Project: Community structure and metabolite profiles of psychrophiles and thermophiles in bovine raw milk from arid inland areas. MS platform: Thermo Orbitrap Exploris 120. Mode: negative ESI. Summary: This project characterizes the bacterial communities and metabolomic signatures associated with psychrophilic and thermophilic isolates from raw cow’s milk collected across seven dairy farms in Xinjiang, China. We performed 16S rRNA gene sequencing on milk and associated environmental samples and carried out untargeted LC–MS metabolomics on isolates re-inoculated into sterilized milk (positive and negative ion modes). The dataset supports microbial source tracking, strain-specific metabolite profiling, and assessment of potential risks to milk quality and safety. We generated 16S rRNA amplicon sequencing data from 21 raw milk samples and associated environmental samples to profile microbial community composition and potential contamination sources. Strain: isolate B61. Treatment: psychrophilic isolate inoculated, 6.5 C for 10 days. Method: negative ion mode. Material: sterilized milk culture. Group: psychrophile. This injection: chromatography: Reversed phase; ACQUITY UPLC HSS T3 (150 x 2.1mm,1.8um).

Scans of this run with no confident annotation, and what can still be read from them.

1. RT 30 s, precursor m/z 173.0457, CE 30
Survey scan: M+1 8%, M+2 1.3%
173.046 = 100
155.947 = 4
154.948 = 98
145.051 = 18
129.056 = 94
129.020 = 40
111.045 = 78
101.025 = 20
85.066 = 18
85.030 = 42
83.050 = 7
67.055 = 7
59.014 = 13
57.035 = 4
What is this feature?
Ion C7H9O5-, likely [M-H]- of C7H10O5; structure open.
Chance of each structure for C7H10O5 [M-H]-: 2-Oxoheptanedioic acid, O=C(O)CCCCC(=O)C(=O)O, p=0.30 | C=C(C(=O)O)C(O)CCC(=O)O (in silico), p=0.05 | 2-(2-oxoethyl)pentanedioic acid, O=CCC(CCC(=O)O)C(=O)O, p=0.04 | O=C(O)CCC1OC(=O)CC1O (in silico), p=0.03 | not listed, p=0.58
Fragment ions: 173.046: C7H9O5- (precursor) | 145.051: C6H9O4- loss of CO | 129.056: C6H9O3- loss of CO2 | 129.020: C5H5O4- loss of C2H4O | 111.045: C6H7O2- loss of CH2O3 | 101.025: C4H5O3- loss of C3H4O2 | 85.066: C5H9O- loss of C2O4 | 85.030: C4H5O2- loss of C3H4O3 | 83.050: C5H7O- loss of C2H2O4 | 67.055: C5H7- | 59.014: C2H3O2- | 57.035: C3H5O-

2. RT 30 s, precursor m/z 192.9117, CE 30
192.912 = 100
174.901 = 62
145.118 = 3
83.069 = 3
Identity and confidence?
Reads as inorganic or metal-containing ion. This scan alone may not settle the call.

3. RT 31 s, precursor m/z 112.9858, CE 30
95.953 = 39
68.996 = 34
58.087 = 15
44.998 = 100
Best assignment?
The ion is C2F3O2-. Some main peaks are unassigned, so the spectrum may be mixed.

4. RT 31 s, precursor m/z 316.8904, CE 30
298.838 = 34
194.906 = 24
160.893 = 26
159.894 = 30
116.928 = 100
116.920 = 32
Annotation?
Reads as inorganic or metal-containing ion. The spectrum may be mixed.

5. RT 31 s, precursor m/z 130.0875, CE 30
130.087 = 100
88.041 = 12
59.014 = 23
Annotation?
Ion C6H12NO2-, likely [M-H]- of C6H13NO2; structure open. This scan alone may not settle the call.
Chance of each structure for C6H13NO2 [M-H]-: beta-Homovaline, CC(C)C(N)CC(=O)O, p=0.14 | 3-Aminocaproic acid, CCCC(N)CC(=O)O, p=0.03 | not listed, p=0.83
Fragment ions: 130.087: C6H12NO2- (precursor) | 88.041: C3H6NO2- loss of C3H6 | 59.014: C2H3O2- loss of C4H9N

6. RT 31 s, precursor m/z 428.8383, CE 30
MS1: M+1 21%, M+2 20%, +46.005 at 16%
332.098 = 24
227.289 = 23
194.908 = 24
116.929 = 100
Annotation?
Reads as inorganic or metal-containing ion.

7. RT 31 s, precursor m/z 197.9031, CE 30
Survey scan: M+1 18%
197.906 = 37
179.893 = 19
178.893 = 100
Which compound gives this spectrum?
Reads as inorganic or metal-containing ion. This scan alone may not settle the call.

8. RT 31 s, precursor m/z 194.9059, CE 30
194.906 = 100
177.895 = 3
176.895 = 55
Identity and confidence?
Reads as inorganic or metal-containing ion.

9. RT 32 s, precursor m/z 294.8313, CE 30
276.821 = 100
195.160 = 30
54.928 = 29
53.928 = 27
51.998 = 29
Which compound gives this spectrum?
Reads as inorganic or metal-containing ion.

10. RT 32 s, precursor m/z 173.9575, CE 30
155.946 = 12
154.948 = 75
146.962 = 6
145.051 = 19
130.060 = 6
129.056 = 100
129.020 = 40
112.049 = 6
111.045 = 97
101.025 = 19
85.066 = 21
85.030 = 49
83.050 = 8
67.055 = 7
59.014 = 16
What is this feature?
Unknown. The spectrum may be mixed.

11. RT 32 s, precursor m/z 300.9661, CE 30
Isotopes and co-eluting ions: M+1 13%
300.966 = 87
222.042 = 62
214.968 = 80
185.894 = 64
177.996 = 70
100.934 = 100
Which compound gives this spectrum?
Reads as inorganic or metal-containing ion.

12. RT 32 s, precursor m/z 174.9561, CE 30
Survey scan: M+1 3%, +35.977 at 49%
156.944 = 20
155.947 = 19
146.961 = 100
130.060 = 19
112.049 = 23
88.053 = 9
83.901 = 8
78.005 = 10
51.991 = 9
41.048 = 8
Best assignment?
Reads as inorganic or metal-containing ion.

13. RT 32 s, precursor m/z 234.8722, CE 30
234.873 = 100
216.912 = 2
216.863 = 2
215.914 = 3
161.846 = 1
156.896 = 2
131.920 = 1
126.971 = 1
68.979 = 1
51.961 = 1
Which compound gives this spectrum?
Reads as inorganic or metal-containing ion.

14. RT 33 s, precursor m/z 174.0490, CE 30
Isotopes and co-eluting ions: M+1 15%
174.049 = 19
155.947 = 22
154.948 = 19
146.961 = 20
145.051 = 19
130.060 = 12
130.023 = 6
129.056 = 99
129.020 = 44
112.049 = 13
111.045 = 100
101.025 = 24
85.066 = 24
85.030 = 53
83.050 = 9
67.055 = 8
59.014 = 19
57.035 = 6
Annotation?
Ion C7H9O5-, likely [M-H]- of C7H10O5; structure open. The selected precursor is its M+1 isotope peak.

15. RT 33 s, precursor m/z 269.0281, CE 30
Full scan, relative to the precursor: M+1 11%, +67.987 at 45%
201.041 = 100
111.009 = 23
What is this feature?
Tentative composition C9H10NaO8-. Another ion of the same compound would help confirm this.
Fragment ions: 201.041: C8H9O6- loss of CHNaO2 | 111.009: C5H3O3-

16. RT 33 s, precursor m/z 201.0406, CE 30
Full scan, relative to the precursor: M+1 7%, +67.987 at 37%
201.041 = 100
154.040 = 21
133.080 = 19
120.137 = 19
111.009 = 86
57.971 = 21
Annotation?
Tentative composition C8H9O6-.
Chance of each structure for C8H10O6 [M-H]-: 6,9-dihydroxy-2,3,6,9-tetrahydro-1,4-dioxecine-5,10-dione, O=C1OCCOC(=O)C(O)C=CC1O, p=0.14 | Ethyl aconitate, CCOC(=O)C=C(CC(=O)O)C(=O)O, p=0.04 | 2-[2-(2-ethoxy-2-oxoethyl)-3-oxooxiran-2-yl]acetic acid, CCOC(=O)CC1(CC(=O)O)OC1=O, p=0.04 | not listed, p=0.78
Fragment ions: 201.041: C8H9O6- (precursor) | 111.009: C5H3O3- loss of C3H6O3

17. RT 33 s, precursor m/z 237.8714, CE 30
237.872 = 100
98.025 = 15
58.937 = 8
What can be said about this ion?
Reads as inorganic or metal-containing ion. This scan alone may not settle the call.

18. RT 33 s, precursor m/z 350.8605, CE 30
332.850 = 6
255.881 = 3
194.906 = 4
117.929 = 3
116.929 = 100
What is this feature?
Reads as inorganic or metal-containing ion.

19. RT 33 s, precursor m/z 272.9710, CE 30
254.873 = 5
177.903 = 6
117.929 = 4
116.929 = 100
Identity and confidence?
Reads as inorganic or metal-containing ion. The spectrum may be mixed.

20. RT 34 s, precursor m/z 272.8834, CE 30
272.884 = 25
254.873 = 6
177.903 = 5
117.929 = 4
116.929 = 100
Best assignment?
Reads as inorganic or metal-containing ion.

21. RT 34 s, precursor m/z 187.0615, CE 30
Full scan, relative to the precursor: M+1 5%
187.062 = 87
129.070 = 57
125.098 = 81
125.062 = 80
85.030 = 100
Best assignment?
Ion C8H11O5-, likely [M-H]- of C8H12O5; structure open. This scan alone may not settle the call.
Chance of each structure for C8H12O5 [M-H]-: 2-[(2S,5R)-5-(carboxymethyl)oxolan-2-yl]acetic acid, O=C(O)CC1CCC(CC(=O)O)O1, p=0.30 | 2-(3-hydroxycyclobutyl)-2-methylpropanedioic acid, CC(C(=O)O)(C(=O)O)C1CC(O)C1, p=0.07 | CC1C(=O)OC(C)(C(=O)O)C1(C)O, p=0.05 | not listed, p=0.58
Fragment ions: 187.062: C8H11O5- (precursor) | 125.062: C7H9O2- loss of CH2O3 | 85.030: C4H5O2-

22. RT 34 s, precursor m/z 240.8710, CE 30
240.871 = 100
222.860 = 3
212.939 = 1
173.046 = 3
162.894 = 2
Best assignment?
Reads as inorganic or metal-containing ion.

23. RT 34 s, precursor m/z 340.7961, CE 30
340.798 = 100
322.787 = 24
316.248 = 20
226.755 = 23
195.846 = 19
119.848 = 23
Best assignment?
Reads as inorganic or metal-containing ion.

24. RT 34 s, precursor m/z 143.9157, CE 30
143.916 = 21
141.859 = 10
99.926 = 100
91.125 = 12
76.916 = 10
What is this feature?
Reads as inorganic or metal-containing ion.

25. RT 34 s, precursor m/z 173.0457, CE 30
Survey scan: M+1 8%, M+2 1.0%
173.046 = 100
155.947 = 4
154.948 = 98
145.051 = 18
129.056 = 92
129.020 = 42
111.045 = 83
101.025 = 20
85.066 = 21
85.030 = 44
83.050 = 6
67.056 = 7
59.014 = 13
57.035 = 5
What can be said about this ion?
Ion C7H9O5-, likely [M-H]- of C7H10O5; structure open.
Chance of each structure for C7H10O5 [M-H]-: 2-Oxoheptanedioic acid, O=C(O)CCCCC(=O)C(=O)O, p=0.30 | C=C(C(=O)O)C(O)CCC(=O)O (in silico), p=0.05 | 2-(2-oxoethyl)pentanedioic acid, O=CCC(CCC(=O)O)C(=O)O, p=0.04 | O=C(O)CCC1OC(=O)CC1O (in silico), p=0.03 | not listed, p=0.58
Fragment ions: 173.046: C7H9O5- (precursor) | 145.051: C6H9O4- loss of CO | 129.056: C6H9O3- loss of CO2 | 129.020: C5H5O4- loss of C2H4O | 111.045: C6H7O2- loss of CH2O3 | 101.025: C4H5O3- loss of C3H4O2 | 85.066: C5H9O- loss of C2O4 | 85.030: C4H5O2- loss of C3H4O3 | 83.050: C5H7O- loss of C2H2O4 | 67.056: C5H7- | 59.014: C2H3O2- | 57.035: C3H5O-
